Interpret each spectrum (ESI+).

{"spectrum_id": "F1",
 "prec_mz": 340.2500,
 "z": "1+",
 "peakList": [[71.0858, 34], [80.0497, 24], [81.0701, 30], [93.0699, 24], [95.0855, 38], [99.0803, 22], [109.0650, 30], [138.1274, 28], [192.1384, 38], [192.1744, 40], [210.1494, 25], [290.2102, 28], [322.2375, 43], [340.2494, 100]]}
Small ions: 138.1274 C9H16N+, 109.0650 C7H9O+, 99.0803 C6H11O+, 95.0855 C7H11+, 93.0699 C7H9+, 81.0701 C6H9+, 80.0497 C5H6N+, 71.0858 C5H11+. No formula scored well. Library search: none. Retention time: 292 s.

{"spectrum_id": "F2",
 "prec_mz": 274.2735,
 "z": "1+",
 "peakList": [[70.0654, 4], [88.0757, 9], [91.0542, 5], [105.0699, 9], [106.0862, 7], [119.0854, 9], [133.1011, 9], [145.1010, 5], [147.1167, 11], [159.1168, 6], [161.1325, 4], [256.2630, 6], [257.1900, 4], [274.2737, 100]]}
Composition C16H36NO2+; not identified further. Retention time: 301 s.

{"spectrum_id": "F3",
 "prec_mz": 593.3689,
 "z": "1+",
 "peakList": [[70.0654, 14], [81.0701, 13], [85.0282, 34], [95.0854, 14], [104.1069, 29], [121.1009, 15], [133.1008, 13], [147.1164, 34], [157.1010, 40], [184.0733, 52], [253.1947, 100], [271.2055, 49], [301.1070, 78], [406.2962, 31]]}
Small ions: 157.1010 C12H13+, 147.1164 C11H15+, 133.1008 C10H13+, 121.1009 C9H13+, 104.1069 C5H14NO+, 95.0854 C7H11+, 85.0282 C4H5O2+, 81.0701 C6H9+, 70.0654 C4H8N+. Often a marker: 104.1069 (choline); isomers are possible. Formula candidates: C34H49N4O5+ 0.08. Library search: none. Retention time: 304 s.

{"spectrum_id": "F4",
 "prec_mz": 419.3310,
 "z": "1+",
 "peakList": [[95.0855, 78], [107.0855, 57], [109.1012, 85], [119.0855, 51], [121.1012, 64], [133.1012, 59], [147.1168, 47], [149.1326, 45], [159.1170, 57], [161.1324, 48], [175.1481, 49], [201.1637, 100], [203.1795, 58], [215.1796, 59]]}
Small ions: 161.1324 C12H17+, 159.1170 C12H15+, 149.1326 C11H17+, 147.1168 C11H15+, 133.1012 C10H13+, 121.1012 C9H13+, 119.0855 C9H11+, 109.1012 C8H13+, 107.0855 C8H11+, 95.0855 C7H11+. No formula scored well. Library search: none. Retention time: 311 s.

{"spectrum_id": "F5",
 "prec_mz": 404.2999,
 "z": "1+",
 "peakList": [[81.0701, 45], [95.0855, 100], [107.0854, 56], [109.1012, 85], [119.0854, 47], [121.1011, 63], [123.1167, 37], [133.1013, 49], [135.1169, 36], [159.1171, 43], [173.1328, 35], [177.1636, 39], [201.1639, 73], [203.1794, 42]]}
Best ion formula, uncertain: C21H42NO6+. Another ion of the same compound would help confirm this. Retention time: 317 s.
Annotated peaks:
  203.1794 = C15H23+
  201.1639 = C15H21+
  177.1636 = C13H21+
  173.1328 = C13H17+
  159.1171 = C12H15+
  135.1169 = C10H15+
  133.1013 = C10H13+
  123.1167 = C9H15+
  121.1011 = C9H13+
  119.0854 = C9H11+
  109.1012 = C8H13+
  107.0854 = C8H11+
  95.0855 = C7H11+
  81.0701 = C6H9+

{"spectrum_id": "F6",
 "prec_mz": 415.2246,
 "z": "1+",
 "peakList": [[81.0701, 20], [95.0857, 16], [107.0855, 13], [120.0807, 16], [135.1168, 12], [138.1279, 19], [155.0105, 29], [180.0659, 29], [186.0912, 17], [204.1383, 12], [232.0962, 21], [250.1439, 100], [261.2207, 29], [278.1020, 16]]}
Small ions: 138.1279 C9H16N+, 135.1168 C10H15+, 120.0807 C8H10N+, 107.0855 C8H11+, 95.0857 C7H11+, 81.0701 C6H9+. Often a marker: 120.0807 (phenylalanine immonium); isomers are possible. No formula scored well. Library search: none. Retention time: 317 s.

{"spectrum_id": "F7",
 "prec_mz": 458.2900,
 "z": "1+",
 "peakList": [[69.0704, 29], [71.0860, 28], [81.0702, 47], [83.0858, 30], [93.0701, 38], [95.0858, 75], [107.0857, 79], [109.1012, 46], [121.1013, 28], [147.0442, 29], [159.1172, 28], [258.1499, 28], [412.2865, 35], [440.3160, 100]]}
Best ion formula, uncertain: C27H40NO5+. Retention time: 318 s.
Annotated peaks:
  258.1499 = C16H20NO2+
  159.1172 = C12H15+
  147.0442 = C9H7O2+
  121.1013 = C9H13+
  109.1012 = C8H13+
  107.0857 = C8H11+
  95.0858 = C7H11+
  93.0701 = C7H9+
  83.0858 = C6H11+
  81.0702 = C6H9+
  71.0860 = C5H11+
  69.0704 = C5H9+

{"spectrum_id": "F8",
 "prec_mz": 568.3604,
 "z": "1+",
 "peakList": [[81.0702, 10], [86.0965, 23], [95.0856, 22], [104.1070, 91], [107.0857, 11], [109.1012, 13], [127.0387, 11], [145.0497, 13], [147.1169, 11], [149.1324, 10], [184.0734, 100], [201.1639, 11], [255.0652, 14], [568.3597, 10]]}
Formula candidates: C27H55NO9P+ 0.65; C34H50NO6+ 0.10. If right, neutral C27H54NO9P, [M+H]+. Under C27H55NO9P+: peaks explained: 201.1639 C15H21+, 184.0734 C5H15NO4P+, 149.1324 C11H17+, 147.1169 C11H15+, 145.0497 C6H9O4+, 127.0387 C6H7O3+, 109.1012 C8H13+, 107.0857 C8H11+, 104.1070 C5H14NO+, 95.0856 C7H11+, 86.0965 C5H12N+, 81.0702 C6H9+. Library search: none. Retention time: 320 s.

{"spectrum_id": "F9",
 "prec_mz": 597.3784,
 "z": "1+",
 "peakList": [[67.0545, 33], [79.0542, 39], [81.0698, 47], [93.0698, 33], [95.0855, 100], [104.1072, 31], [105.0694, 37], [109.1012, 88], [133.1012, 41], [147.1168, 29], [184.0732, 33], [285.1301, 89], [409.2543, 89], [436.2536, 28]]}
Small ions: 147.1168 C11H15+, 133.1012 C10H13+, 109.1012 C8H13+, 105.0694 C8H9+, 104.1072 C5H14NO+, 95.0855 C7H11+, 93.0698 C7H9+, 81.0698 C6H9+, 79.0542 C6H7+, 67.0545 C5H7+. Often a marker: 104.1072 (choline); isomers are possible. No formula scored well. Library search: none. Retention time: 323 s.

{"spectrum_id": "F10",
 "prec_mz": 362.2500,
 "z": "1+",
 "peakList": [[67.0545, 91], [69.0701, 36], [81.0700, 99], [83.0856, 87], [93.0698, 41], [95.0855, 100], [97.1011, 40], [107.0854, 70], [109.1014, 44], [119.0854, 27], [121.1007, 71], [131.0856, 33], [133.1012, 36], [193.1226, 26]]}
Small ions: 133.1012 C10H13+, 131.0856 C10H11+, 121.1007 C9H13+, 119.0854 C9H11+, 109.1014 C8H13+, 107.0854 C8H11+, 97.1011 C7H13+, 95.0855 C7H11+, 93.0698 C7H9+, 83.0856 C6H11+, 81.0700 C6H9+, 69.0701 C5H9+, 67.0545 C5H7+. Formula candidates: C22H36NOS+ 0.14. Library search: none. Retention time: 330 s.

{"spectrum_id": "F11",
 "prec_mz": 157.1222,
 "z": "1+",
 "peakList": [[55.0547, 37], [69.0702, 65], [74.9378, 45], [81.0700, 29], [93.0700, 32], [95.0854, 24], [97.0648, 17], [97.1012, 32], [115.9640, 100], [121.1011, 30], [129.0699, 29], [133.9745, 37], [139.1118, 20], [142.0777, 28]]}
Ion C9H17O2+, likely [M+H]+ of C9H16O2; structure open. Retention time: 334 s.
Structure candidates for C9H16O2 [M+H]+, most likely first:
  Delta-nonalactone, CCCCC1CCCC(=O)O1: 0.27
  3-Methyl-4-octanolide, CCCCC1OC(=O)CC1C: 0.05
  -Nonanolactone, CCCCCC1CCC(=O)O1: 0.03
  something else: 0.65
Annotated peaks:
  139.1118 = C9H15O+ loss of H2O
  121.1011 = C9H13+ loss of 2 H2O
  97.1012 = C7H13+ loss of C2H4O2
  97.0648 = C6H9O+ loss of C3H8O
  95.0854 = C7H11+ loss of C2H6O2
  93.0700 = C7H9+ loss of C2H8O2
  81.0700 = C6H9+ loss of C3H8O2
  69.0702 = C5H9+ loss of C4H8O2
  55.0547 = C4H7+

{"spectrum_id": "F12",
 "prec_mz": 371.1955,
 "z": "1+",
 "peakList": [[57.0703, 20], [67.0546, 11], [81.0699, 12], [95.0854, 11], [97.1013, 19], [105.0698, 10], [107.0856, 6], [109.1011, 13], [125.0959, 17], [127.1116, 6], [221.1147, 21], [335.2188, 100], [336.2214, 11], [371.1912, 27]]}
Ion C18H33ClNaO4+, likely [M+Na]+ of C18H33ClO4; structure open. Retention time: 349 s.
Structure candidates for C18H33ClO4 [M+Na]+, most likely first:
  CCCCCC(O)C(Cl)C=CC(O)CCCCCCCC(=O)O (in silico): 0.05
  CCCCCC(O)C=CC(Cl)C(O)CCCCCCCC(=O)O (in silico): 0.03
  CCCCCC(Cl)C(O)C=CC(O)CCCCCCCC(=O)O (in silico): 0.03
  something else: 0.89
Annotated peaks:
  335.2188 = C18H32NaO4+ loss of HCl
  221.1147 = C11H18NaO3+
  127.1116 = C8H15O+
  125.0959 = C8H13O+
  109.1011 = C8H13+
  107.0856 = C8H11+
  105.0698 = C8H9+
  97.1013 = C7H13+
  95.0854 = C7H11+
  81.0699 = C6H9+
  67.0546 = C5H7+
  57.0703 = C4H9+

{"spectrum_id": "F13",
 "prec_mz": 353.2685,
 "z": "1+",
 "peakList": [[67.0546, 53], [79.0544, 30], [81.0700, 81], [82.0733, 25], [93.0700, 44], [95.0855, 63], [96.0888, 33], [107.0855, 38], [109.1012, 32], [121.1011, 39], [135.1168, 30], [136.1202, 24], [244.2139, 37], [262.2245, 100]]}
Composition C21H37O4+; not identified further. Retention time: 353 s.
Annotated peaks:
  135.1168 = C10H15+
  121.1011 = C9H13+
  109.1012 = C8H13+
  107.0855 = C8H11+
  95.0855 = C7H11+
  93.0700 = C7H9+
  81.0700 = C6H9+
  79.0544 = C6H7+
  67.0546 = C5H7+

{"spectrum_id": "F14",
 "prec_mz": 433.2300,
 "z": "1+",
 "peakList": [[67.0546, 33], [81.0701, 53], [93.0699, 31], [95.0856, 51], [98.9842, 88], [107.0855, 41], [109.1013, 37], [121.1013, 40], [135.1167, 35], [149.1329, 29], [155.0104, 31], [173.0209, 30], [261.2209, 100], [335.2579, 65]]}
Small ions: 149.1329 C11H17+, 135.1167 C10H15+, 121.1013 C9H13+, 109.1013 C8H13+, 107.0855 C8H11+, 95.0856 C7H11+, 93.0699 C7H9+, 81.0701 C6H9+, 67.0546 C5H7+. No formula scored well. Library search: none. Retention time: 365 s.

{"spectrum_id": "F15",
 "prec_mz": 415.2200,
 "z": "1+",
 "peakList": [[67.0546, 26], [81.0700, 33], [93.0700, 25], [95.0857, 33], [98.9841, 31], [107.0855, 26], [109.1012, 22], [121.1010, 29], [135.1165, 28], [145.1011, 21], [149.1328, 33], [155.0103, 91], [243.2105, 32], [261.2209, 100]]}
Small ions: 149.1328 C11H17+, 145.1011 C11H13+, 135.1165 C10H15+, 121.1010 C9H13+, 109.1012 C8H13+, 107.0855 C8H11+, 95.0857 C7H11+, 93.0700 C7H9+, 81.0700 C6H9+, 67.0546 C5H7+. Formula candidates: C21H32N2NaO5+ 0.12. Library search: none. Retention time: 365 s.

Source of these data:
Source given for the study: C57BL/6N
MS platform: Q Exactive
Material: control food
Latitude and longitude as deposited: 42.06 N, 87.67 W
Method: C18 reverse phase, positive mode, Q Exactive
Extract: methanol-water (1:1)
Time: post stress
Study: ONR Primary - Stool
MassIVE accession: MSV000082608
